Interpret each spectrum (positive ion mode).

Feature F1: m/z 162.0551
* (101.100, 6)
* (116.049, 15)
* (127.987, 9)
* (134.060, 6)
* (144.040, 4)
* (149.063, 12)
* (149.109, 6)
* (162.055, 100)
Ion C9H8NO2+, likely [M+H]+ of C9H7NO2; structure open. Retention time: 2.0 min.

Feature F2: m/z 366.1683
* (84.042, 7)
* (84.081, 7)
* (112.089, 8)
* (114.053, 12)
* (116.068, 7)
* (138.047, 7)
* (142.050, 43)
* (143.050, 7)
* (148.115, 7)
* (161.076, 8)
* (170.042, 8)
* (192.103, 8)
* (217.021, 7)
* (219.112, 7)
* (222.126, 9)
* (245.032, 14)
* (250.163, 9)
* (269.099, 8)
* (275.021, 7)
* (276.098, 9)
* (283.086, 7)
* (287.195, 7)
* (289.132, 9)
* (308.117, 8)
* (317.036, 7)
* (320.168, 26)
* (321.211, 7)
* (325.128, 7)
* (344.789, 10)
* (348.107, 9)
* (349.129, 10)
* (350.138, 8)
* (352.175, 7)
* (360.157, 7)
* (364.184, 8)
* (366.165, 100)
Fragments with one fitting formula: 142.050 C6H8NO3+, 84.081 C5H10N+. Formula: undetermined. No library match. Retention time: 1.9 min.

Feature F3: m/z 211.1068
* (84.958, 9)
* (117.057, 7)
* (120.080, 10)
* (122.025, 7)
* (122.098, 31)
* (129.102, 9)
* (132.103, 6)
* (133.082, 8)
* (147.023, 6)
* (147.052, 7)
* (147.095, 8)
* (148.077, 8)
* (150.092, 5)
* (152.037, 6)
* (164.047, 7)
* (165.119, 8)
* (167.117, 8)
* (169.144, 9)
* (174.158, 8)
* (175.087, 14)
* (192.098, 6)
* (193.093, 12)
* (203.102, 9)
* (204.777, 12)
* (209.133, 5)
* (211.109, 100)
The ion is C10H15N2O3+. This scan alone may not settle the call. Retention time: 2.0 min.

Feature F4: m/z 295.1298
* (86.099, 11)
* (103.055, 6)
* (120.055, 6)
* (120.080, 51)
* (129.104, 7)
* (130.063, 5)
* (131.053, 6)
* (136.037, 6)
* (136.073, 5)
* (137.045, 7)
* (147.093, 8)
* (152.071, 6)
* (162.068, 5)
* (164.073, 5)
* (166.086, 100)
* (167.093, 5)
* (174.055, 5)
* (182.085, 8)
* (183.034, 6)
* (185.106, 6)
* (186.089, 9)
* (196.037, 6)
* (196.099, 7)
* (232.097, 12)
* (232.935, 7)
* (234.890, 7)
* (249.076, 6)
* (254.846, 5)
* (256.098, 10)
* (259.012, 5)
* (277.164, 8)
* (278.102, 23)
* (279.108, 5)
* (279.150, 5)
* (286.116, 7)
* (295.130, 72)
Mass differences fit NH3 to 278.102, C5H7NO3 to 166.086. Ranked ion formulas (unconfirmed): C14H19N2O5+ (score 0.73, explains 60%). Under C14H19N2O5+: fragments: 278.102 C14H16NO5+, 249.076 C13H13O5+, 232.097 C13H14NO3+, 185.106 C12H13N2+, 174.055 C10H8NO2+, 166.086 C9H12NO2+, 152.071 C8H10NO2+, 137.045 C4H9O5+, 120.080 C8H10N+, 103.055 C8H7+. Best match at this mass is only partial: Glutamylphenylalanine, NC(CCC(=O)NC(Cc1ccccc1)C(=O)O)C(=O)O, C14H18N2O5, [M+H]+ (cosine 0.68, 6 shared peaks). Retention time: 1.9 min.

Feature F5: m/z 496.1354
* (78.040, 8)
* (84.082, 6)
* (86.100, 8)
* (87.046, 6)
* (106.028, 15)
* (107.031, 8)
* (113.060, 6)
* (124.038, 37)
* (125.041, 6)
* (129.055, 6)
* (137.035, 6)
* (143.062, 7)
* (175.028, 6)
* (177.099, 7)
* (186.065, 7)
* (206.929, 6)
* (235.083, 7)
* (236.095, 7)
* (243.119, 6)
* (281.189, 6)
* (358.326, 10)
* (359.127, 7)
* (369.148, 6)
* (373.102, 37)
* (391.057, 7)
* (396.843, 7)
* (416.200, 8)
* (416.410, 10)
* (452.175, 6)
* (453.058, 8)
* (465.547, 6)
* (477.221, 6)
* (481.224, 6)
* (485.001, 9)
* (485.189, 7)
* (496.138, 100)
Best ion formula, uncertain: C24H22N3O9+. This scan alone may not settle the call. Retention time: 2.1 min.

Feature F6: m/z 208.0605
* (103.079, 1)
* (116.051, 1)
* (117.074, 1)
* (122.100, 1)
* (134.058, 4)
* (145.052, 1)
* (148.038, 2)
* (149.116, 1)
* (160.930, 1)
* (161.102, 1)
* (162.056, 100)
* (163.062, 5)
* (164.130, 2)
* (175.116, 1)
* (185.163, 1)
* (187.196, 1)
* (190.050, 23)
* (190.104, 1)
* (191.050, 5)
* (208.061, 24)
The ion is C10H10NO4+. This scan alone may not settle the call. Retention time: 2.0 min.

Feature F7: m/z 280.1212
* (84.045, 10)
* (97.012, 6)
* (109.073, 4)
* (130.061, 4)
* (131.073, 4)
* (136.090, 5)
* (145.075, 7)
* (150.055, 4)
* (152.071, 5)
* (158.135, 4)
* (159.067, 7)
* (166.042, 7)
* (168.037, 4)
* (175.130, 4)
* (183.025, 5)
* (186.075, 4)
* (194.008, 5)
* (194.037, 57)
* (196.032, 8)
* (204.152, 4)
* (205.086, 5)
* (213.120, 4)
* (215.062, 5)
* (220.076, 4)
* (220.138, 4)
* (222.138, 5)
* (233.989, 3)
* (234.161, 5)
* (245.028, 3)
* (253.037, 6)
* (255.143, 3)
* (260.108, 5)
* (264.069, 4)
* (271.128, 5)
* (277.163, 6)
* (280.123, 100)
Fragments with one fitting formula: 145.075 C9H9N2+, 84.045 C4H6NO+. Ranked ion formulas (unconfirmed): C14H19ClN3O+ (score 0.12, explains 44%). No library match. Retention time: 1.9 min.

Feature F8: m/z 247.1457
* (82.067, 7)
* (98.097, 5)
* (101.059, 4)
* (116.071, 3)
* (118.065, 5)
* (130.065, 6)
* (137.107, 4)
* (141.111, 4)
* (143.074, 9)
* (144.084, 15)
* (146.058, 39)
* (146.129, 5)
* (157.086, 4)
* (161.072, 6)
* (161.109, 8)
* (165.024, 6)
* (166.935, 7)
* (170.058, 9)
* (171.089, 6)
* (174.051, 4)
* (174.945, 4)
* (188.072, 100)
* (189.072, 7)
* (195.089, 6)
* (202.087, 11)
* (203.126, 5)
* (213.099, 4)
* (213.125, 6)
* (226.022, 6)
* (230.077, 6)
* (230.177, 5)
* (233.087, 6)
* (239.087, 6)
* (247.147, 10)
The ion is C14H19N2O2+. This scan alone may not settle the call. Retention time: 1.9 min.

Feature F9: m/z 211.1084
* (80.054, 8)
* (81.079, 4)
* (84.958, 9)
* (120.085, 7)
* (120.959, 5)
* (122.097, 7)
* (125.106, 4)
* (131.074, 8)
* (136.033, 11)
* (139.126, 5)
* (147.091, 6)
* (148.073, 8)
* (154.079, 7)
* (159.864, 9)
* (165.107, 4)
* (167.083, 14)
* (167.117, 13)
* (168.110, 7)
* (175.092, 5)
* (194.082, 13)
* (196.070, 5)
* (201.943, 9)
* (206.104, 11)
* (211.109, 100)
Best ion formula, uncertain: C10H15N2O3+. Retention time: 2.0 min.

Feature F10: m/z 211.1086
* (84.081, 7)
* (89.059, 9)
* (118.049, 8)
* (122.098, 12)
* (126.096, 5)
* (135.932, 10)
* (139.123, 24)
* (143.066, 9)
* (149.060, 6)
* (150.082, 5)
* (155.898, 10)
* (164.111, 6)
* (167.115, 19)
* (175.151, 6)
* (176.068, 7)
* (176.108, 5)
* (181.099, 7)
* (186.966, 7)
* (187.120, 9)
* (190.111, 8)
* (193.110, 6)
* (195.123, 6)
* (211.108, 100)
The ion is C10H15N2O3+. This scan alone may not settle the call. Retention time: 1.9 min.

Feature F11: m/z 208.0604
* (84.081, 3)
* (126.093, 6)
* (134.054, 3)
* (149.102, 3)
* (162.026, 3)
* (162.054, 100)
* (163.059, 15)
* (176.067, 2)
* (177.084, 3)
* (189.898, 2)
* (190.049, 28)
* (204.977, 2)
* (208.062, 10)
Ion C10H10NO4+, likely [M+H]+ of C10H9NO4; structure open. This scan alone may not settle the call. (p = 0.92). Retention time: 2.1 min.
Fragment ions: 162.054 C9H8NO2+ (loss of CH2O2); 190.049 C10H8NO3+ (loss of H2O); 208.062 C10H10NO4+ precursor

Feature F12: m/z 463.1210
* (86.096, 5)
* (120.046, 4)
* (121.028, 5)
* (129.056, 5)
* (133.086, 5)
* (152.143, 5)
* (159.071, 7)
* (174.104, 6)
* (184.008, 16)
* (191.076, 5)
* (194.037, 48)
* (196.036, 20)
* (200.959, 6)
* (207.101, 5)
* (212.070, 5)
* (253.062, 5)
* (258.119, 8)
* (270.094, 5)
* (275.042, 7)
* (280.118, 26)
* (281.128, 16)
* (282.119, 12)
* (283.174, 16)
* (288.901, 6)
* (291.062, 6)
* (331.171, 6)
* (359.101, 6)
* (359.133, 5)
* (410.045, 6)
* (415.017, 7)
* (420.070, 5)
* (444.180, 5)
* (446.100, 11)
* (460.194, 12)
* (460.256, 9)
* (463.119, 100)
Fragments with one fitting formula: 152.143 C10H18N+, 86.096 C5H12N+. Formula: undetermined. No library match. Retention time: 2.1 min.

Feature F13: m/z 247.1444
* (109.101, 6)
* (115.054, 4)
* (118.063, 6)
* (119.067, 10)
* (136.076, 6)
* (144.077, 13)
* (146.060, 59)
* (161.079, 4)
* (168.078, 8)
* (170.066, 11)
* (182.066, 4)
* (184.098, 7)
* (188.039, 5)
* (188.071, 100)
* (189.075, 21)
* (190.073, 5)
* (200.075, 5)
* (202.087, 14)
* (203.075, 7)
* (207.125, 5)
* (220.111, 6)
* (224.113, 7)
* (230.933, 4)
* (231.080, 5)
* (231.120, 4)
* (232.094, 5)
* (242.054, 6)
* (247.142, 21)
The ion is C14H19N2O2+. This scan alone may not settle the call. (p = 0.96). Retention time: 1.9 min.
Fragment ions: 109.101 C8H13+; 115.054 C9H7+; 136.076 C8H10NO+; 146.060 C9H8NO+; 188.071 C11H10NO2+ (loss of C3H9N); 247.142 C14H19N2O2+ precursor

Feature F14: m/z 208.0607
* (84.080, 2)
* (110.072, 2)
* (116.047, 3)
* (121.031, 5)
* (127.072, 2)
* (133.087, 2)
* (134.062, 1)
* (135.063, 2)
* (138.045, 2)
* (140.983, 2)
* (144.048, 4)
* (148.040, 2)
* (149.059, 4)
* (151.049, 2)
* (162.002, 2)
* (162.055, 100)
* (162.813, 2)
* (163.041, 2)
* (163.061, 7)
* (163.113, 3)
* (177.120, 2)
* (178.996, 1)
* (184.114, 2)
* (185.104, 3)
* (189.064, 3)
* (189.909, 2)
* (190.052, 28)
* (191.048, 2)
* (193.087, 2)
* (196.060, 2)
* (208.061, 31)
Ion C10H10NO4+, likely [M+H]+ of C10H9NO4; structure open. This scan alone may not settle the call. (p = 0.92). Retention time: 2.0 min.
Fragment ions: 162.055 C9H8NO2+ (loss of CH2O2); 208.061 C10H10NO4+ precursor

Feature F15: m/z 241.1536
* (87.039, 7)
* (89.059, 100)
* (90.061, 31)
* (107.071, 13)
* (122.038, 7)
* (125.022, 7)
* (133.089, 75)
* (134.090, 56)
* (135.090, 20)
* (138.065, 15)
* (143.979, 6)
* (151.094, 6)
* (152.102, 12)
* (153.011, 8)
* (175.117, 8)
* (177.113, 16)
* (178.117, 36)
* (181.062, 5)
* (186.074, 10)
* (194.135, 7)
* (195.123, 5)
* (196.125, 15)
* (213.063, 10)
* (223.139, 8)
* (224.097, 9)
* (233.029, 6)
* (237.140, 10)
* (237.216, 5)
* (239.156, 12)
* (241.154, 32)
Best ion formula, uncertain: C12H21N2O3+. This scan alone may not settle the call. (p = 0.72). Retention time: 1.8 min.
Fragment ions: 107.071 C4H11O3+; 125.022 C6H5O3+; 241.154 C12H21N2O3+ precursor

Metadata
Organism or sample type: Homo sapiens
Mass spectrometer: maXis
Study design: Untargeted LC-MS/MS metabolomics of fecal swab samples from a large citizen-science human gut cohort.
Material: feces
Extract: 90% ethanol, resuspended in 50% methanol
Clinical group: unhealthy (not otherwise specified)
Dataset: AmericanGut3K dataset
